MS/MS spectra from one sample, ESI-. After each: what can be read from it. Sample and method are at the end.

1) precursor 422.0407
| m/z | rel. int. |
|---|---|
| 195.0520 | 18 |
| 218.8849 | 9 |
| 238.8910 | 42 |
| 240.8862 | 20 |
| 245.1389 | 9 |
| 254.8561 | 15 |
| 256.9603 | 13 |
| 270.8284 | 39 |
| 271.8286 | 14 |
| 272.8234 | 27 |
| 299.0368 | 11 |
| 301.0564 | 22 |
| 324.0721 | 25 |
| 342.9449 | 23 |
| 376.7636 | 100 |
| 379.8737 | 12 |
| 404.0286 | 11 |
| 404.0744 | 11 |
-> Reads as inorganic or metal-containing ion. (p = 0.80). CE 35.

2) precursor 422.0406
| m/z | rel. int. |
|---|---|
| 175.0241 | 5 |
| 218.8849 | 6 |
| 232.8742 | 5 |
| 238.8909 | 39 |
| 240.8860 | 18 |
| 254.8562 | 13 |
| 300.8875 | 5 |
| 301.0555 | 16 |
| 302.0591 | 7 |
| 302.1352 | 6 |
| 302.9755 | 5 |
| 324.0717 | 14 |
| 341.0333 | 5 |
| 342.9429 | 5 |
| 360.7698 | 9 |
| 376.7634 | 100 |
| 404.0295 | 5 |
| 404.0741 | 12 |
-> Reads as inorganic or metal-containing ion. (p = 0.65). CE 35.

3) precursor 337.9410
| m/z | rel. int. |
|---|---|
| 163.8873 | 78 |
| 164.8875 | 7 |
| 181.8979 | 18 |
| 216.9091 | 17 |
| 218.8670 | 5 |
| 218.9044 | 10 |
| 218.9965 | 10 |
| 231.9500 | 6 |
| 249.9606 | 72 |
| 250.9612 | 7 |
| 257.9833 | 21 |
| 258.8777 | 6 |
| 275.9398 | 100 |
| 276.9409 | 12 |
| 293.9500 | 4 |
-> Reads as inorganic or metal-containing ion. (p = 0.65). CE 35.

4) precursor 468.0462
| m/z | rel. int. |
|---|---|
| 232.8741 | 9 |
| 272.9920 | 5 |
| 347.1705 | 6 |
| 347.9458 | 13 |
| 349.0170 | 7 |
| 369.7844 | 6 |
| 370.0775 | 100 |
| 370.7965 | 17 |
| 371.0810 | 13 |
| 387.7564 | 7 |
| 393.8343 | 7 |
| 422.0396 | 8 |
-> Reads as inorganic or metal-containing ion. (p = 0.80). CE 35.

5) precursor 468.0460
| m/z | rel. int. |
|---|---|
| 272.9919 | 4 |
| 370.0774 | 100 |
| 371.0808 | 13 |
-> Reads as inorganic or metal-containing ion. This scan alone may not settle the call. (p = 0.78). CE 35.

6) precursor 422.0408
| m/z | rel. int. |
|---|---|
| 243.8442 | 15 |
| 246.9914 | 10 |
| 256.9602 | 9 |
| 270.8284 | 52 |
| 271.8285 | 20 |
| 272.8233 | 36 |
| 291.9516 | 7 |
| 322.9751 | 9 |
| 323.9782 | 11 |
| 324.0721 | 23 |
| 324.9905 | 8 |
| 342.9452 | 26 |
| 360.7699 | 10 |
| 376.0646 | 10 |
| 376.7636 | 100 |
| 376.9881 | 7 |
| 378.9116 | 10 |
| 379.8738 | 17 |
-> Reads as inorganic or metal-containing ion. (p = 0.80). CE 35.

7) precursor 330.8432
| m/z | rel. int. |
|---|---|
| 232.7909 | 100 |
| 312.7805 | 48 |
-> Reads as inorganic or metal-containing ion. (p = 0.65). CE 35.

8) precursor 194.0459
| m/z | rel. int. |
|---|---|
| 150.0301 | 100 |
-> Best ion formula, uncertain: C9H8NO4-. Some main peaks are unassigned, so the spectrum may be mixed. CE 35.

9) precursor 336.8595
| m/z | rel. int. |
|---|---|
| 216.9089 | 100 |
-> Reads as inorganic or metal-containing ion. (p = 0.80). CE 35.

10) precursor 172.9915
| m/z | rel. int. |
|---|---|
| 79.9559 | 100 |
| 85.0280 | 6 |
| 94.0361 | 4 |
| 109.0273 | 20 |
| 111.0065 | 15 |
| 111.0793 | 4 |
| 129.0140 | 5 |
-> Likely formula C6H6O4S ([M-H]-, ion C6H5O4S-). CE 35.

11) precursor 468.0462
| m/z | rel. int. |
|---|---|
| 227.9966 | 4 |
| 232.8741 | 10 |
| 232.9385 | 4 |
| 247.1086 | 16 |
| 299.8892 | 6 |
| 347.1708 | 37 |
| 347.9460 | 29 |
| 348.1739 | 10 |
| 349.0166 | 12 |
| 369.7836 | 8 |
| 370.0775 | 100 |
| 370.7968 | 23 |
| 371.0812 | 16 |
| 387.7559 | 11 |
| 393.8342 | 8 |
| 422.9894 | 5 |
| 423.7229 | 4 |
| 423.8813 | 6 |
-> Reads as inorganic or metal-containing ion. (p = 0.80). CE 35.

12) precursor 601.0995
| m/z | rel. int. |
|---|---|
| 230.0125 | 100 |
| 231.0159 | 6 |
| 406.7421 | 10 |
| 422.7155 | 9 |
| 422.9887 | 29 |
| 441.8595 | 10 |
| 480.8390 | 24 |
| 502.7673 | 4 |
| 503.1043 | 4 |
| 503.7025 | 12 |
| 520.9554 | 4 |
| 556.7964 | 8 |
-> Reads as inorganic or metal-containing ion. (p = 0.80). CE 35.

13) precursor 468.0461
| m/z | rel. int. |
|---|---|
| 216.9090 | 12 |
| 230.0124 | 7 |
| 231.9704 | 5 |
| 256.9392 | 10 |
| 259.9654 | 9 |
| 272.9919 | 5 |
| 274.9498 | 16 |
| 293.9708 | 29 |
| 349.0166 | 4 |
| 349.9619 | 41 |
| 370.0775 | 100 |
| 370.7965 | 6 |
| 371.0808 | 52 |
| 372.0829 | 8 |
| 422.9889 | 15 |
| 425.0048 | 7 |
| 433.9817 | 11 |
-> Reads as inorganic or metal-containing ion. This scan alone may not settle the call. (p = 0.78). CE 35.

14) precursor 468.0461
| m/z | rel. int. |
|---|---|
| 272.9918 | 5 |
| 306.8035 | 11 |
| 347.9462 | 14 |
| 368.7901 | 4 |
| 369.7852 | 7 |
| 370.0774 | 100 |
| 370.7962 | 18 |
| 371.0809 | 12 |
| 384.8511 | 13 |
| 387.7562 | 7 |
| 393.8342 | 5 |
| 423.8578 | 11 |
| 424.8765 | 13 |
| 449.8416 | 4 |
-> Reads as inorganic or metal-containing ion. (p = 0.80). CE 35.

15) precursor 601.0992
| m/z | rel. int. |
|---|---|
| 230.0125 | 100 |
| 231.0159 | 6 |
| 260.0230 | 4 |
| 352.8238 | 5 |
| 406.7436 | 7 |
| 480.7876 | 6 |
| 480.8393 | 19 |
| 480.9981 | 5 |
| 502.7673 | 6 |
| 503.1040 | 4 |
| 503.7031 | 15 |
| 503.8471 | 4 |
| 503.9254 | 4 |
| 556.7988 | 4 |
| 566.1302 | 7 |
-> Reads as inorganic or metal-containing ion. (p = 0.80). CE 35.
